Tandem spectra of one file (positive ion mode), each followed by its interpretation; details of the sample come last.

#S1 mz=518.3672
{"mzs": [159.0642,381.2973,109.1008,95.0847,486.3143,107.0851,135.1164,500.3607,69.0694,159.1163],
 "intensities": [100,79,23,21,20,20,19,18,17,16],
 "label": ["C7H11O4+","C23H41O4+","C8H13+","C7H11+","","C8H11+","C10H15+","","C5H9+","C12H15+"]}
What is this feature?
Ion formula probably C27H52NO8+. Confidence 0.70. Retention 10.8 min.
Structure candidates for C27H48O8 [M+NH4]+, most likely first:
- 2,3-diacetyloxypropyl 12-acetyloxyoctadecanoate, CCCCCCC(CCCCCCCCCCC(=O)OCC(COC(C)=O)OC(C)=O)OC(C)=O, p=0.13
- 2,3-diacetyloxypropyl 10-acetyloxyoctadecanoate, CCCCCCCCC(CCCCCCCCC(=O)OCC(COC(C)=O)OC(C)=O)OC(C)=O, p=0.07
- 2,3-diacetyloxypropyl 9-acetyloxyoctadecanoate, CCCCCCCCCC(CCCCCCCC(=O)OCC(COC(C)=O)OC(C)=O)OC(C)=O, p=0.07
- 1,3-diacetyloxypropan-2-yl 9-acetyloxyoctadecanoate, CCCCCCCCCC(CCCCCCCC(=O)OC(COC(C)=O)COC(C)=O)OC(C)=O, p=0.03
- 2,3-diacetyloxypropyl 3-acetyloxyoctadecanoate, CCCCCCCCCCCCCCCC(CC(=O)OCC(COC(C)=O)OC(C)=O)OC(C)=O, p=0.03
- other, p=0.67

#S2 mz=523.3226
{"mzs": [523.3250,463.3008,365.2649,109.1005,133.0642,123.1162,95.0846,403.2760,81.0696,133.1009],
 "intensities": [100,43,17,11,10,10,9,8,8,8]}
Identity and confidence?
Precursor loses C2H4O2 to 463.3008. Fragments with one fitting formula: 123.1162 C9H15+, 109.1005 C8H13+, 95.0846 C7H11+, 81.0696 C6H9+. Formula: undetermined. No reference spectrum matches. Retention 10.9 min.

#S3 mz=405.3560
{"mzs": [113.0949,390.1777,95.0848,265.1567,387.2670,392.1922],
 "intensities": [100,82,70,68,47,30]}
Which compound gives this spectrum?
The ion is C23H49O5+. A better scan would help confirm this. Retention 10.9 min.

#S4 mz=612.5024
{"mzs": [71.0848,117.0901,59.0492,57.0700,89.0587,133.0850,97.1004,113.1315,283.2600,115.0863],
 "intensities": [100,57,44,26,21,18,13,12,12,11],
 "label": ["C5H11+","C6H13O2+","C3H7O+","C4H9+","","","C7H13+","C8H17+","",""]}
Which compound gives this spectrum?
Ion C32H70NO9+, likely [M+NH4]+ of C32H66O9; structure open. Confidence 0.97. Retention 11.0 min.
Structure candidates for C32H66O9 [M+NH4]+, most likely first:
- CCCCCCCCCCCCOCC(C)OCC(C)OCC(C)OCC(C)OCCOCCOCCOCCO, p=0.07
- CCCCCCCCOCC(C)OCC(C)OCC(C)OCC(C)OCC(C)OCC(C)OCC(C)OCC(C)O (in silico), p=0.05
- CCCCCCCCCCCCCCCCOCCOCCOCCOCCOCCOCCOCCOCCO, p=0.04
- other, p=0.84

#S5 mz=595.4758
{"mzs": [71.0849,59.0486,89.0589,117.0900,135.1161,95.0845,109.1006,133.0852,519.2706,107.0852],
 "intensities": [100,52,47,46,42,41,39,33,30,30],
 "label": ["C5H11+","C3H7O+","","C6H13O2+","C10H15+","C7H11+","C8H13+","","","C8H11+"]}
Best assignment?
Ion C32H67O9+, likely [M+H]+ of C32H66O9; structure open. Class: Organooxygen compounds. A better scan would help confirm this. Confidence 0.76. Retention 11.0 min.

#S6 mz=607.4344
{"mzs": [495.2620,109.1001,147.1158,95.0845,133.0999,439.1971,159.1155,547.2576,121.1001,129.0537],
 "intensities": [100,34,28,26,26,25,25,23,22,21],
 "label": ["","C8H13+","C11H15+","C7H11+","C10H13+","","C12H15+","","C9H13+","C6H9O3+"]}
What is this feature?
Ion formula probably C39H59O5+. A better scan would help confirm this. Confidence 0.80. Retention 11.0 min.

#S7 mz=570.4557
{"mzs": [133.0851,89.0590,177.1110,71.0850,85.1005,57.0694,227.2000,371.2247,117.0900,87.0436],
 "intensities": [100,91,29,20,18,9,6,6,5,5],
 "label": ["C6H13O3+","C4H9O2+","C8H17O4+","C5H11+","C6H13+","C4H9+","C14H27O2+","C16H35O9+","C6H13O2+","C4H7O2+"]}
Annotation?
Tentatively CCCCCCCCCCCCCOCCOCCOCCOCCOCCOCCOCCOCCO or a related isomer (C29H60O9, [M+NH4]+). Class: Organooxygen compounds. Confidence 0.52. Retention 11.0 min.
Structure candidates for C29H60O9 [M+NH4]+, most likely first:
- CCCCCCCCCCCCCOCCOCCOCCOCCOCCOCCOCCOCCO, p=0.32
- CC(C)CCCCCCCCCCOCCOCCOCCOCCOCCOCCOCCOCCO, p=0.10
- other, p=0.58

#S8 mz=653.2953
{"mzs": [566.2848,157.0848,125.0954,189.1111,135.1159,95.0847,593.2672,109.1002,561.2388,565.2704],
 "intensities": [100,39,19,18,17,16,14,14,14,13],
 "label": ["C34H38N4O4+•","C8H13O3+","C8H13O+","C9H17O4+","C10H15+","C7H11+","","C8H13+","",""]}
Annotation?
Ion formula probably C37H41N4O7+. A better scan would help confirm this. Confidence 0.81. Retention 11.0 min.

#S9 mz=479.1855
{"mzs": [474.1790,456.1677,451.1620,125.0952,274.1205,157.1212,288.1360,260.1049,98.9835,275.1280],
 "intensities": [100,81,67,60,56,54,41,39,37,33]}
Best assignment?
Fragments with one fitting formula: 157.1212 C9H17O2+, 125.0952 C8H13O+. Formula: undetermined. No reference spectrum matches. Retention 11.1 min.

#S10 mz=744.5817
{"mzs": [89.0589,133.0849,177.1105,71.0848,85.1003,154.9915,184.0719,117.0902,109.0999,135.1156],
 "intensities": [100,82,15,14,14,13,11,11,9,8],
 "label": ["C4H9O2+","C6H13O3+","C8H17O4+","C5H11+","C6H13+","","C9H12O4+•","C6H13O2+","C8H13+","C10H15+"]}
Identity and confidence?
Tentatively CCCCCCCCCCCCCCCCOCCOCCOCCOCCOCCOCCOCCOCCOCCOCCOCCO or a related isomer (C38H78O12, [M+NH4]+). Confidence 0.58. Retention 11.1 min.
Structure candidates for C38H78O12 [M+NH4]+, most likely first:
- CCCCCCCCCCCCCCCCOCCOCCOCCOCCOCCOCCOCCOCCOCCOCCOCCO, p=0.58
- other, p=0.42

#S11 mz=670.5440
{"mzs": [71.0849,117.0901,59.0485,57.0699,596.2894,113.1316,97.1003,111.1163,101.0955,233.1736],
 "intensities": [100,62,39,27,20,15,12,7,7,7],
 "label": ["C5H11+","C6H13O2+","C3H7O+","C4H9+","","C8H17+","C7H13+","C8H15+","C6H13O+","C12H25O4+"]}
Identity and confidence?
Ion C35H76NO10+, likely [M+NH4]+ of C35H72O10; structure open. Class: Organooxygen compounds. Confidence 0.89. Retention 11.1 min.
Structure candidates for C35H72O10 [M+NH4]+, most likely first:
- CCCCCCCCOCC(C)OCC(C)OCC(C)OCC(C)OCC(C)OCC(C)OCC(C)OCC(C)OCC(C)O (in silico), p=0.16
- other, p=0.84

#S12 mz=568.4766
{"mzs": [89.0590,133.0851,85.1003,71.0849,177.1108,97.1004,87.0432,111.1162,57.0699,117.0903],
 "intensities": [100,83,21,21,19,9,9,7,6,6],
 "label": ["","","C6H13+","C5H11+","","C7H13+","C4H7O2+","C8H15+","C4H9+","C6H13O2+"]}
Identity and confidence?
Tentatively CCCCCCCCCCCCCCCCOCCOCCOCCOCCOCCOCCOCCO or a related isomer (C30H62O8, [M+NH4]+). Confidence 0.64. Retention 11.1 min.
Structure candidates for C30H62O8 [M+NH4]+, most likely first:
- CCCCCCCCCCCCCCCCOCCOCCOCCOCCOCCOCCOCCO, p=0.64
- other, p=0.36

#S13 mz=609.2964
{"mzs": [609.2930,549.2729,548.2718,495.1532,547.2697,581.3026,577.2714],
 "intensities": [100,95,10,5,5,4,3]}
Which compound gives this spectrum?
Ion formula probably C36H39N4O5+. The selected precursor is its M+2 isotope peak. Confidence 0.57. Retention 11.2 min.

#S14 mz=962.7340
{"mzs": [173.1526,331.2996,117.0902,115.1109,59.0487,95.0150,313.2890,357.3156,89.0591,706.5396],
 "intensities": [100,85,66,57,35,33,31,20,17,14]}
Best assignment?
Fragments with one fitting formula: 173.1526 C10H21O2+, 117.0902 C6H13O2+, 115.1109 C7H15O+, 89.0591 C4H9O2+, 59.0487 C3H7O+. Possible markers: 89.0591 (polyethylene glycol unit). Formula: undetermined. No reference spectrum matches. Retention 11.2 min.

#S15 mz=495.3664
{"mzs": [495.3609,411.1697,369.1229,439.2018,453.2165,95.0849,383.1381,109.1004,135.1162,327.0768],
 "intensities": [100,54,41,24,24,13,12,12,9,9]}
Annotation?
Fragments with one fitting formula: 135.1162 C10H15+, 109.1004 C8H13+, 95.0849 C7H11+. Formula: undetermined. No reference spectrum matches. Retention 11.2 min.

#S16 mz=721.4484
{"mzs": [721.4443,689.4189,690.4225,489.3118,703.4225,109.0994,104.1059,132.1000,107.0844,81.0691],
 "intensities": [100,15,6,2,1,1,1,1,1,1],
 "label": ["C38H66NaO11+ (precursor)","C37H62NaO10+ (loss of CH4O)","","","","","","","C8H11+","C6H9+"]}
Best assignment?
The ion is C38H66NaO11+. A better scan would help confirm this. Confidence 0.91. Retention 11.2 min.

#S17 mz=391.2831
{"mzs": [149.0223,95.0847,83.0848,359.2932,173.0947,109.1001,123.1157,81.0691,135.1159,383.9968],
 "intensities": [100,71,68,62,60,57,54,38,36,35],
 "label": ["C8H5O3+","C7H11+","C6H11+","","C12H13O+","C8H13+","C9H15+","C6H9+","C10H15+",""]}
Which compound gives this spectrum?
Ion C24H39O4+, likely [M+H]+ of C24H38O4; structure open. Confidence 0.84. Retention 11.3 min.

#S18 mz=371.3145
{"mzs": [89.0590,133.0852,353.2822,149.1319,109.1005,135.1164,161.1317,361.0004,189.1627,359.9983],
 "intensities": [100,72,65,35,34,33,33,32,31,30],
 "label": ["","","","C11H17+","C8H13+","C10H15+","C12H17+","","C14H21+",""]}
Annotation?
Ion C22H43O4+, likely [M+H]+ of C22H42O4; structure open. Confidence 0.77. Retention 11.3 min.

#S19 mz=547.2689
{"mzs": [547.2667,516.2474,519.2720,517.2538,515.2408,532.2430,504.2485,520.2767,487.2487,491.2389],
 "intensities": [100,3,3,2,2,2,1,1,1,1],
 "label": ["C34H35N4O3+ (precursor)","C33H32N4O2+•","C33H35N4O2+ (loss of CO)","","C33H31N4O2+ (loss of CH4O)","C33H32N4O3+•","C32H32N4O2+•","","",""]}
Best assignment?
Ion formula probably C34H35N4O3+. Confidence 0.54. Retention 11.3 min.
Structure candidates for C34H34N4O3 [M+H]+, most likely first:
- C=CC1=C(C)C2=NC1=CC1=NC(=CC3=C(C)C4=C(O)C5(OC)C(=O)CCC6C(=C5C4=N3)NC(=C2)C6C)C(CC)=C1C, p=0.45
- other, p=0.55

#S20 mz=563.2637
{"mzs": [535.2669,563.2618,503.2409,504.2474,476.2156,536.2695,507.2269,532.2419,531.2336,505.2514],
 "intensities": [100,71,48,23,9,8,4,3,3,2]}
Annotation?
Precursor loses CO to 535.2669, C2H4O2 to 503.2409. Ranked ion formulas (unconfirmed): C33H39O8+, score 0.09. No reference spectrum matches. Retention 11.3 min.

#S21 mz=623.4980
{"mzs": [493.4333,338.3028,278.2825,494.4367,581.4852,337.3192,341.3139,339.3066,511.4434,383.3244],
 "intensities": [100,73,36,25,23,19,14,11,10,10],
 "label": ["C30H57N2O3+","C21H40NO2+","C19H36N+","","C34H65N2O5+ (loss of C2H2O)","C21H41N2O+","C20H41N2O2+","","C30H59N2O4+","C22H43N2O3+"]}
What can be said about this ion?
Ion formula probably C36H67N2O6+. Confidence 0.51. Retention 11.4 min.

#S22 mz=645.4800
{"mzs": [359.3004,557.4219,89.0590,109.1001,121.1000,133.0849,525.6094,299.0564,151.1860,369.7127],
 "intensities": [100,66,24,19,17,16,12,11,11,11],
 "label": ["C21H40N2NaO+","","","C8H13+","C9H13+","","","","",""]}
Identity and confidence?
Ion formula probably C36H66N2NaO6+. A better scan would help confirm this. Confidence 0.70. Retention 11.4 min.

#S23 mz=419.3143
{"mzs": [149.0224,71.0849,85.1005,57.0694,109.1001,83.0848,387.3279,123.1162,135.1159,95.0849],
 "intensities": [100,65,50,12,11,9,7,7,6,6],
 "label": ["C8H5O3+","C5H11+","C6H13+","C4H9+","C8H13+","C6H11+","","C9H15+","C10H15+","C7H11+"]}
Annotation?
Tentatively Diisononyl phthalate, CC(C)CCCCCCOC(=O)c1ccccc1C(=O)OCCCCCCC(C)C or a related isomer (C26H42O4, [M+H]+). Class: Benzene and substituted derivatives. Confidence 0.59. Retention 11.5 min.
Structure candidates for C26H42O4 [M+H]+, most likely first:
- Diisononyl phthalate, CC(C)CCCCCCOC(=O)c1ccccc1C(=O)OCCCCCCC(C)C, p=0.59
- Bis(3,5,5-trimethylhexyl) phthalate, CC(CCOC(=O)c1ccccc1C(=O)OCCC(C)CC(C)(C)C)CC(C)(C)C, p=0.04
- other, p=0.37

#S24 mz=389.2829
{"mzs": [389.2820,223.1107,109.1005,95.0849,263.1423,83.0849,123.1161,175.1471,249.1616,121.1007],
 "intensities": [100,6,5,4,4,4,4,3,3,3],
 "label": ["C28H37O+ (precursor)","C16H15O+","C8H13+","C7H11+","C19H19O+","C6H11+","C9H15+","C13H19+","C19H21+","C9H13+"]}
What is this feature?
Ion formula probably C28H37O+. A better scan would help confirm this. Confidence 0.80. Retention 11.5 min.

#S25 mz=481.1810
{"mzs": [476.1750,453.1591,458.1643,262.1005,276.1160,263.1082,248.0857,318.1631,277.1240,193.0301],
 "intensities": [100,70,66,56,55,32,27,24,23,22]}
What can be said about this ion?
Reads as metal adduct ion. Confidence 0.51. Retention 11.5 min.

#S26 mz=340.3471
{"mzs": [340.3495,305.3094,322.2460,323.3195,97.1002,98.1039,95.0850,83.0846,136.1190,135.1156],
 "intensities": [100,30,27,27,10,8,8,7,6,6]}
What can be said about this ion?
Ion formula probably C22H44NO+. The selected precursor is its M+2 isotope peak. Retention 11.5 min.

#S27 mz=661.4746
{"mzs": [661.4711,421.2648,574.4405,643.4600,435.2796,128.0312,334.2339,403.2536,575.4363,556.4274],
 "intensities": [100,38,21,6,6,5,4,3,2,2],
 "label": ["C36H66N2NaO7+ (precursor)","C21H38N2NaO5+","C33H61NNaO5+ (loss of C3H5NO2)","C36H64N2NaO6+ (loss of H2O)","C22H40N2NaO5+","C3H7NNaO3+","C18H33NNaO3+","C21H36N2NaO4+","C32H60N2NaO5+ (loss of C4H6O2)",""]}
Best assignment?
Tentatively CC(C)CCCCCCCC=CCCC(=O)OC(CCCCCCCCCCC(C)C)CC(=O)NCC(=O)NC(CO)C(=O)O or a related isomer (C36H66N2O7, [M+Na]+). Class: Carboxylic acids and derivatives. Confidence 0.51. Retention 12.0 min.
Structure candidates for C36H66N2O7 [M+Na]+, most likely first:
- CC(C)CCCCCCCC=CCCC(=O)OC(CCCCCCCCCCC(C)C)CC(=O)NCC(=O)NC(CO)C(=O)O, p=0.51
- CCCCCC=CCCCCCCCC(=O)OC(CCCCCCCC)CCCCCCC(=O)NCC(=O)NC(CO)C(=O)O, p=0.13
- other, p=0.36

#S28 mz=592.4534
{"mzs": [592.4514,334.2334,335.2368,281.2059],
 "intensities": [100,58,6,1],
 "label": ["C33H63NNaO6+ (precursor)","C18H33NNaO3+","",""]}
Best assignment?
Ion C33H63NNaO6+, likely [M+Na]+ of C33H63NO6; structure open. Class: Carboxylic acids and derivatives. Confidence 0.90. Retention 12.0 min.
Structure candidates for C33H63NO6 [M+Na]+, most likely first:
- CC(C)CCCCCCCCCCC(CC(=O)NCC(=O)O)OC(=O)CC(O)CCCCCCCCCC(C)C (in silico), p=0.12
- COC(=O)CNC(=O)CC(CCCCCCCCCC(C)C)OC(=O)CC(O)CCCCCCCCCC(C)C (in silico), p=0.05
- other, p=0.83

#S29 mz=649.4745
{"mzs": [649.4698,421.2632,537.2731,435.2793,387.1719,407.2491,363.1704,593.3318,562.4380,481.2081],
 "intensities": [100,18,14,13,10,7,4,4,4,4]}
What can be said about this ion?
Ion formula probably C35H66N2NaO7+. A better scan would help confirm this. Retention 12.1 min.

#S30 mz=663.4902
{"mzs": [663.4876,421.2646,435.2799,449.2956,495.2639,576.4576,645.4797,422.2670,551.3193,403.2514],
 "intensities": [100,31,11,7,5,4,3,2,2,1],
 "label": ["C36H68N2NaO7+ (precursor)","C21H38N2NaO5+","C22H40N2NaO5+","C23H42N2NaO5+","","","","","",""]}
Annotation?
Tentatively Topostin D (D640), CCCCCCCCCCCCCC(CC(=O)NCC(=O)NC(CO)C(=O)O)OC(=O)CCCCCCCCCCCC(C)C or a related isomer (C36H68N2O7, [M+Na]+). Confidence 0.52. Retention 12.4 min.
Structure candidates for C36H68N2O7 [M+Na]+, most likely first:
- CC(C)CCCCCCCCCCCC(=O)OC(CCCCCCCCCCC(C)C)CC(=O)NCC(=O)NC(CO)C(=O)O, p=0.30
- Topostin D (D640), CCCCCCCCCCCCCC(CC(=O)NCC(=O)NC(CO)C(=O)O)OC(=O)CCCCCCCCCCCC(C)C, p=0.07
- NAGlySer 15:0/16:0, CCCCCCCCCCCCCCC(=O)OC(CCCCCCCC)CCCCCCC(=O)NCC(=O)NC(CO)C(=O)O, p=0.05
- CC(C)CCCCCCCCCCCC(CC(=O)NCC(=O)NC(CO)C(=O)O)OC(=O)CCCCCCCCCCC(C)C (in silico), p=0.04
- other, p=0.54

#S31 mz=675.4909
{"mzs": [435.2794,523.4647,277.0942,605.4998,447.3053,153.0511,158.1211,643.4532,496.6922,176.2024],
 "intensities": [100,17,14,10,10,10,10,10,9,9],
 "label": ["C22H40N2NaO5+","","","","C25H44NaO5+","C6H10NaO3+","","","",""]}
What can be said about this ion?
Ion formula probably C37H68N2NaO7+. A better scan would help confirm this. Confidence 0.83. Retention 12.4 min.
Structure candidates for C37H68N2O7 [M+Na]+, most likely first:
- CC(C)CCCCCCCC=CCCC(=O)OC(CCCCCCCCCCCC(C)C)CC(=O)NCC(=O)NC(CO)C(=O)O, p=0.33
- other, p=0.67

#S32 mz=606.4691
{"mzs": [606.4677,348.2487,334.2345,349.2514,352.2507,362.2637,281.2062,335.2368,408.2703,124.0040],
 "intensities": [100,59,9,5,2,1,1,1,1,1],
 "label": ["C34H65NNaO6+ (precursor)","C19H35NNaO3+","","","","","","","",""]}
What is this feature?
Ion formula probably C34H65NNaO6+. Confidence 0.66. Retention 12.5 min.

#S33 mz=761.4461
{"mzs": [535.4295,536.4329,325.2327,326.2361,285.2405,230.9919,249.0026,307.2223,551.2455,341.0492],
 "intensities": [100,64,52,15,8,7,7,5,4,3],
 "label": ["C31H60NaO5+","","C17H34NaO4+","","C17H33O3+","","C6H10NaO7S+","C17H32NaO3+","",""]}
Which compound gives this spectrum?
A weak lead: SQDG 28:0, C37H70O12S, [M+Na]+. Confidence 0.69. Retention 12.6 min.

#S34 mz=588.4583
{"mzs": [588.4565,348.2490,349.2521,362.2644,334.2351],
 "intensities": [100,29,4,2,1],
 "label": ["C34H63NNaO5+ (precursor)","C19H35NNaO3+","","C20H37NNaO3+",""]}
Which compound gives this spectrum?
Ion C34H63NNaO5+, likely [M+Na]+ of C34H63NO5; structure open. Confidence 0.98. Retention 13.0 min.
Structure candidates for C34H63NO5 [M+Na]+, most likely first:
- CC(C)CCCCCCCC=CCCC(=O)OC(CCCCCCCCCCCC(C)C)CC(=O)NCC(=O)O, p=0.30
- CCCCCC=CCCCCCCCC(=O)OC(CCCCCCCC)CCCCCCCC(=O)NCC(=O)O, p=0.14
- 2-[9-[(Z)-tetradec-9-enoyl]oxyoctadecanoylamino]acetic acid, CCCCC=CCCCCCCCC(=O)OC(CCCCCCCCC)CCCCCCCC(=O)NCC(=O)O, p=0.03
- other, p=0.53

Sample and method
Source given for the study: environmental samples
Instrument: LTQ Orbitrap Elite
Study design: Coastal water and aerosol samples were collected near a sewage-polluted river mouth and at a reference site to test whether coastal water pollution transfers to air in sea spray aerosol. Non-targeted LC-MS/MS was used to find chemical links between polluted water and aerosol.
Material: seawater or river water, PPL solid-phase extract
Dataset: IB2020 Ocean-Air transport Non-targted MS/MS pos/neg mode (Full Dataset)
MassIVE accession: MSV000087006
